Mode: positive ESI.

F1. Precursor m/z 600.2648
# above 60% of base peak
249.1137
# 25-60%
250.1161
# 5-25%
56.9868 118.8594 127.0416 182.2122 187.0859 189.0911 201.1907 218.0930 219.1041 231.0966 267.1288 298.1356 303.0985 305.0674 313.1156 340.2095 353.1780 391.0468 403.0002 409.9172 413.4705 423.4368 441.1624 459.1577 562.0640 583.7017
[M+NH4]+ of C28H38O13; a weak lead is Lyoniresinol 9'-glucoside, COc1cc(C2c3c(cc(OC)c(O)c3OC)CC(CO)C2COC2OC(CO)C(O)C(O)C2O)cc(OC)c1O or something close to it. Class: Lignan glycosides. tR 3.5 min.
Annotated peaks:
- 305.0674 = C15H13O7+
- 298.1356 = C22H18O+•
- 249.1137 = C14H17O4+
- 219.1041 = C16H13N+•
- 218.0930 = C13H14O3+•
- 189.0911 = C12H13O2+
Structure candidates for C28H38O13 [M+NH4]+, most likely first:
- Lyoniresinol 9'-glucoside, COc1cc(C2c3c(cc(OC)c(O)c3OC)CC(CO)C2COC2OC(CO)C(O)C(O)C2O)cc(OC)c1O, p=0.58
- 5,5'-Dimethoxylariciresinol 4-O-glucoside, COc1cc(CC2COC(c3cc(OC)c(OC4OC(CO)C(O)C(O)C4O)c(OC)c3)C2CO)cc(OC)c1O, p=0.06
- COc1cc(C2c3c(cc(OC)c(OC)c3O)CC(COC3OC(CO)C(O)C(O)C3O)C2CO)cc(O)c1OC, p=0.06
- Lyoniresinol 9-glucoside, COc1cc(C2c3c(cc(OC)c(O)c3OC)CC(COC3OC(CO)C(O)C(O)C3O)C2CO)cc(OC)c1O, p=0.03
- none of these, p=0.27

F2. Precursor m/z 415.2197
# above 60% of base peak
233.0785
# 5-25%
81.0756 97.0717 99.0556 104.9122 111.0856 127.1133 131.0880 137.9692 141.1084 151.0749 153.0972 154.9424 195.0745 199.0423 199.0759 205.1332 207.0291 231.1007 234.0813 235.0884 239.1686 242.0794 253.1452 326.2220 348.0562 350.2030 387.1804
Tentative composition C23H31N2O5+. A better scan would help confirm this. Much of the strong signal is not assigned to this ion. tR 4.1 min.

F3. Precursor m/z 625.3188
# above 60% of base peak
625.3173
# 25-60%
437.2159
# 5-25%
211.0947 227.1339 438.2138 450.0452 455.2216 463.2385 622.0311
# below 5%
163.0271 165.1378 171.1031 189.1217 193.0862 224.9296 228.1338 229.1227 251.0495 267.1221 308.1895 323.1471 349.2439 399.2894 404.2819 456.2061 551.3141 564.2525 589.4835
Tentative composition C30H50NaO12+. This ion alone may not settle the call. tR 6.2 min.

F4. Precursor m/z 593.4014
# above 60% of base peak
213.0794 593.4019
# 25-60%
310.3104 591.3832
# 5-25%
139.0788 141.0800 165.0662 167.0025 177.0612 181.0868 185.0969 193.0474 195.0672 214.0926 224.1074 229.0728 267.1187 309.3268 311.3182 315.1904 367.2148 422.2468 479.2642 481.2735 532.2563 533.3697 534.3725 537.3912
Tentative composition C32H58NaO8+. A better scan would help confirm this. tR 10.2 min.

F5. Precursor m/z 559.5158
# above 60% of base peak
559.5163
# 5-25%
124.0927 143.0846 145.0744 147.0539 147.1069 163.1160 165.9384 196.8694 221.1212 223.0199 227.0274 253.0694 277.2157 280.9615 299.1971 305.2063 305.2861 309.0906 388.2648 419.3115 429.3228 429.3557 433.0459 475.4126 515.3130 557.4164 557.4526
Tentative composition C34H68N2NaO2+. This ion alone may not settle the call. tR 10.7 min.

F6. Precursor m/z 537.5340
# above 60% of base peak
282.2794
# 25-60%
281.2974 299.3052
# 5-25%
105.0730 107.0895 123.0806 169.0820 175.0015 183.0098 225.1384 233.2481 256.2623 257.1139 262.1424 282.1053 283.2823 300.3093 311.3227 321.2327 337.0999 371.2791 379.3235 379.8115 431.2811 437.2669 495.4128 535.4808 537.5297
Ion C34H69N2O2+, likely [M+H]+ of C34H68N2O2; structure open. Class: Fatty Acyls. tR 10.7 min.
Annotated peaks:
- 537.5297 = C34H69N2O2+ (precursor)
- 299.3052 = C18H39N2O+
- 282.2794 = C18H36NO+
- 256.2623 = C16H34NO+
- 123.0806 = C8H11O+
Structure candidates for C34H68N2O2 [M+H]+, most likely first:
- N-[2-(hexadecanoylamino)ethyl]hexadecanamide, CCCCCCCCCCCCCCCC(=O)NCCNC(=O)CCCCCCCCCCCCCCC, p=0.21
- 2-hexyl-N-[2-(2-hexyldecanoylamino)ethyl]decanamide, CCCCCCCCC(CCCCCC)C(=O)NCCNC(=O)C(CCCCCC)CCCCCCCC, p=0.04
- none of these, p=0.75

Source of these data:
Species: Mus musculus
MS platform: maXis
Study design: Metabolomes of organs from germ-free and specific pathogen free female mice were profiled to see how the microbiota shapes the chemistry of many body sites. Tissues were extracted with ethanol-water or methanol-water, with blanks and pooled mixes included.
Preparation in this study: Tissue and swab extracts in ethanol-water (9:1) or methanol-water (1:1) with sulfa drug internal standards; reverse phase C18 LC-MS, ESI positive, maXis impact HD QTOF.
Sex: female
Health: healthy
Extract: ethanol-water (9:1)
Genotype: germ free
Method: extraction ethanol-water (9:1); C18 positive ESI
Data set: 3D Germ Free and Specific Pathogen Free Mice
